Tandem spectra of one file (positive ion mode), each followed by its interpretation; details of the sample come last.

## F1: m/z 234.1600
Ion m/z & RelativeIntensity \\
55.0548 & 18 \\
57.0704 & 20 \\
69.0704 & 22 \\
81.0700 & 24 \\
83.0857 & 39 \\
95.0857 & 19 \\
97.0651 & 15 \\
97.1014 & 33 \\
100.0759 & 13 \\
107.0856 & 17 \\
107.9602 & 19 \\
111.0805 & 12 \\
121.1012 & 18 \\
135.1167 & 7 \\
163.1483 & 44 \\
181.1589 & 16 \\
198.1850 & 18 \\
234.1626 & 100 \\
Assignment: Ranked ion formulas (unconfirmed): C13H20N3O+, score 0.35. Fragments with one fitting formula: 163.1483 C12H19+, 135.1167 C10H15+, 121.1012 C9H13+, 111.0805 C7H11O+, 107.0856 C8H11+, 100.0759 C5H10NO+, 97.1014 C7H13+, 97.0651 C6H9O+, 95.0857 C7H11+, 83.0857 C6H11+, 81.0700 C6H9+, 69.0704 C5H9+, 57.0704 C4H9+, 55.0548 C4H7+. Elutes at 341 s.

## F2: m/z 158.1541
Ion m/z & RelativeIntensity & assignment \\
55.0548 & 21 & C4H7+ (C5H13NO lost) \\
55.9349 & 6 &  \\
56.0500 & 5 & C3H6N+ (C6H14O lost) \\
56.9653 & 5 &  \\
57.0341 & 6 & C3H5O+ (C6H15N lost) \\
57.0704 & 13 & C4H9+ (C5H11NO lost) \\
69.0703 & 51 & C5H9+ (C4H11NO lost) \\
70.0655 & 24 & C4H8N+ (C5H12O lost) \\
76.9332 & 16 &  \\
83.0857 & 30 & C6H11+ (C3H9NO lost) \\
84.0810 & 27 & C5H10N+ (C4H10O lost) \\
94.9436 & 6 &  \\
102.0914 & 11 & C5H12NO+ (C4H8 lost) \\
117.9596 & 48 &  \\
125.0025 & 5 &  \\
135.9702 & 11 &  \\
140.1435 & 6 & C9H18N+ (H2O lost) \\
158.1541 & 100 & C9H20NO+ precursor \\
Assignment: Likely formula C9H19NO ([M+H]+, ion C9H20NO+). Confidence 0.77. Elutes at 342 s.

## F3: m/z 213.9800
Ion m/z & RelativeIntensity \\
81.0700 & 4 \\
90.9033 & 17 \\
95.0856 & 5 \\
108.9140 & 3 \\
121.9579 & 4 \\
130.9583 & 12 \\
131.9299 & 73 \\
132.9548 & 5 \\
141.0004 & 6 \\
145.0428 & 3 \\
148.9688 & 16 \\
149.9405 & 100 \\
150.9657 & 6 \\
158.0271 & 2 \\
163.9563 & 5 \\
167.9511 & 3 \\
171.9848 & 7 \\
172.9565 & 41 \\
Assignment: Likely inorganic or metal-containing ion. Confidence 0.80. Elutes at 343 s.

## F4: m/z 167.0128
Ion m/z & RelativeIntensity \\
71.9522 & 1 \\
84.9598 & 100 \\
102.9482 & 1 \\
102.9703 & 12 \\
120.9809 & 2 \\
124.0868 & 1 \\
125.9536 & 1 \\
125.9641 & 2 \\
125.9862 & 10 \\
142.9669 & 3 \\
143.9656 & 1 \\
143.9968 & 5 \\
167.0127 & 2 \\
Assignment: Likely inorganic or metal-containing ion. Confidence 0.80. Elutes at 344 s.

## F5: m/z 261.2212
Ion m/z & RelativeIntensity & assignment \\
57.0704 & 10 & C4H9+ \\
67.0546 & 24 & C5H7+ (C13H22O lost) \\
79.0544 & 21 & C6H7+ (C12H22O lost) \\
81.0701 & 36 & C6H9+ (C12H20O lost) \\
93.0701 & 43 & C7H9+ (C11H20O lost) \\
95.0855 & 27 & C7H11+ (C11H18O lost) \\
105.0696 & 10 & C8H9+ (C10H20O lost) \\
107.0854 & 40 & C8H11+ (C10H18O lost) \\
121.1013 & 33 & C9H13+ (C9H16O lost) \\
131.0852 & 20 & C10H11+ (C8H18O lost) \\
133.1012 & 20 & C10H13+ (C8H16O lost) \\
135.1167 & 25 & C10H15+ (C8H14O lost) \\
149.1327 & 22 & C11H17+ (C7H12O lost) \\
159.1169 & 17 & C12H15+ (C6H14O lost) \\
163.1484 & 11 & C12H19+ (C6H10O lost) \\
187.1478 & 10 & C14H19+ (C4H10O lost) \\
243.2107 & 45 & C18H27+ (H2O lost) \\
261.2217 & 100 & C18H29O+ precursor \\
Assignment: A weak lead: FA 18:3, C18H30O2, [M+H-H2O]+. Confidence 0.53. Elutes at 344 s.

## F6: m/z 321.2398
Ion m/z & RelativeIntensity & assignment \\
63.9176 & 2 &  \\
69.0705 & 2 & C5H9+ \\
84.9596 & 2 &  \\
91.0539 & 2 & C7H7+ \\
92.9239 & 1 &  \\
95.0855 & 2 & C7H11+ \\
107.0851 & 2 & C8H11+ \\
109.1015 & 2 & C8H13+ \\
155.9292 & 2 &  \\
321.2402 & 100 & C18H34NaO3+ precursor \\
Assignment: Tentative composition C18H34NaO3+. Confidence 0.62. Elutes at 345 s.
Structure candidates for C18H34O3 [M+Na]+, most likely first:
- FA 18:1+1O, CCCCCCCCC1OC1CCCCCCCC(=O)O (0.48)
- 12-Oxooctadecanoic acid, CCCCCCC(=O)CCCCCCCCCCC(=O)O (0.03)
- none of these (0.49)

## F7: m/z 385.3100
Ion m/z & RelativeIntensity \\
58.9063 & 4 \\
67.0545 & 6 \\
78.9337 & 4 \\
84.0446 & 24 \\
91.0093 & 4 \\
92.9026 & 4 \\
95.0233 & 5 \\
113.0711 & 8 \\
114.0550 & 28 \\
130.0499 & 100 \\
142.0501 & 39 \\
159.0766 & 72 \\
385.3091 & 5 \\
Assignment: Fragments with one fitting formula: 159.0766 C6H11N2O3+, 142.0501 C6H8NO3+, 130.0499 C5H8NO3+, 114.0550 C5H8NO2+, 113.0711 C5H9N2O+, 84.0446 C4H6NO+, 67.0545 C5H7+. Elutes at 345 s.

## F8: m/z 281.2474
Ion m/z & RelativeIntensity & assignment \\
55.0547 & 13 & C4H7+ \\
57.0704 & 11 & C4H9+ \\
67.0546 & 16 & C5H7+ \\
69.0703 & 18 & C5H9+ \\
81.0700 & 32 & C6H9+ \\
83.0856 & 28 & C6H11+ (C12H22O2 lost) \\
85.0649 & 21 & C5H9O+ (C13H24O lost) \\
93.0700 & 13 & C7H9+ (C11H24O2 lost) \\
95.0856 & 50 & C7H11+ (C11H22O2 lost) \\
97.1013 & 12 & C7H13+ (C11H20O2 lost) \\
107.0853 & 17 & C8H11+ (C10H22O2 lost) \\
109.1011 & 26 & C8H13+ (C10H20O2 lost) \\
113.0598 & 14 & C6H9O2+ (C12H24 lost) \\
121.1011 & 14 & C9H13+ (C9H20O2 lost) \\
133.0648 & 100 &  \\
133.1013 & 12 & C10H13+ (C8H20O2 lost) \\
135.1171 & 12 & C10H15+ (C8H18O2 lost) \\
149.1324 & 12 & C11H17+ (C7H16O2 lost) \\
Assignment: Ion formula C18H33O2+; adduct and structure open. Confidence 1.00. Elutes at 345 s.

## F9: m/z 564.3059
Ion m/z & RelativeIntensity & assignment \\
52.0467 & 2 &  \\
55.0557 & 3 &  \\
86.0964 & 16 & C5H12N+ \\
92.9692 & 3 &  \\
104.1070 & 100 & C5H14NO+ \\
146.9819 & 19 & C2H5NaO4P+ \\
159.0654 & 4 &  \\
268.0033 & 3 &  \\
335.6650 & 3 &  \\
383.8092 & 3 &  \\
437.0284 & 3 &  \\
505.2317 & 27 & C25H39NaO7P+ (C3H9N lost) \\
518.1697 & 3 &  \\
Assignment: A weak lead: LPC 20:5, C28H48NO7P, [M+Na]+. Confidence 0.66. Elutes at 347 s.

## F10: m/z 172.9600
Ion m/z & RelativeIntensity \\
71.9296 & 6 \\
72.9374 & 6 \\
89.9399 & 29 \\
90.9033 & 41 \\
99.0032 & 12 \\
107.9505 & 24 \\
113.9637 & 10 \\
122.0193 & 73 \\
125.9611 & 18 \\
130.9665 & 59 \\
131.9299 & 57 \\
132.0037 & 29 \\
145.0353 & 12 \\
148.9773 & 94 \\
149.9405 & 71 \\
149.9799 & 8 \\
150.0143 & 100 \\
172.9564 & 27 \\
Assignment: Likely inorganic or metal-containing ion. Confidence 0.80. Elutes at 348 s.

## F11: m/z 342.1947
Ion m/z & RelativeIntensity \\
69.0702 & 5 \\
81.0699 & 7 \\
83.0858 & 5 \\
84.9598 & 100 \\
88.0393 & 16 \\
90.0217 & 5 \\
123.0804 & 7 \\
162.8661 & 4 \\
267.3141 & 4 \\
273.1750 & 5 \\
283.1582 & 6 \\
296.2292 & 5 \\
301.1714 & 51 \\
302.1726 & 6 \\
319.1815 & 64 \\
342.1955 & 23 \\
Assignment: Fragments with one fitting formula: 123.0804 C8H11O+, 88.0393 C3H6NO2+, 81.0699 C6H9+, 69.0702 C5H9+. Elutes at 348 s.

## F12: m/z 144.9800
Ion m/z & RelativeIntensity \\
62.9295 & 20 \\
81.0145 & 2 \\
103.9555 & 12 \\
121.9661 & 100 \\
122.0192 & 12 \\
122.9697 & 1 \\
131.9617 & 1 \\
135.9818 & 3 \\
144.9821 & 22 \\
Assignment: Likely inorganic or metal-containing ion. Confidence 0.80. Elutes at 348 s.

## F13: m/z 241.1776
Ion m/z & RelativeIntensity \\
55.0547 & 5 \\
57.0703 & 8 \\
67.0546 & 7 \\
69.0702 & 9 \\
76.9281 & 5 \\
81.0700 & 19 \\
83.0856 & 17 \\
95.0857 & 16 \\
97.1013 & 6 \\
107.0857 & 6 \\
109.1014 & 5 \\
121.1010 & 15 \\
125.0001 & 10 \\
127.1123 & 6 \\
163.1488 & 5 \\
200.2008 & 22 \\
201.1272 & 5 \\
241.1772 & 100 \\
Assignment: Fragments with one fitting formula: 57.0703 C4H9+. Elutes at 349 s.

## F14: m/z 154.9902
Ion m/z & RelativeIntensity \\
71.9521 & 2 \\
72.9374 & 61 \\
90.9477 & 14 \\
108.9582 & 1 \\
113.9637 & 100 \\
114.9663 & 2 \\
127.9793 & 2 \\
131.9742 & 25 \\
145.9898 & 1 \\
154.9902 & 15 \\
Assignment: Likely inorganic or metal-containing ion. Confidence 0.80. Elutes at 349 s.

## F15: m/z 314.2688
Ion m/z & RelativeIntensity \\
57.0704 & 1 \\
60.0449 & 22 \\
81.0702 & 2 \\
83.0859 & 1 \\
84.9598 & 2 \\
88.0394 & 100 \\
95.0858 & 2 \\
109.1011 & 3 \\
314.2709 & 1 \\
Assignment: Ion formula C18H36NO3+; adduct and structure open. This scan alone may not settle the call. Confidence 0.90. Elutes at 352 s.

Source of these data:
Organism or sample type: Mus musculus
Mass spectrometer: Q Exactive
Preparation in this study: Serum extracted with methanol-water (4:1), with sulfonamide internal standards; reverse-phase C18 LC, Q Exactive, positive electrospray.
Sample metadata: material: serum; method: C18 reverse phase, positive mode, Q Exactive; treatment: sleep deprivation; strain: C57BL/6N; extract: methanol-water (4:1)
Dataset: ONR Primary - plasma
Repository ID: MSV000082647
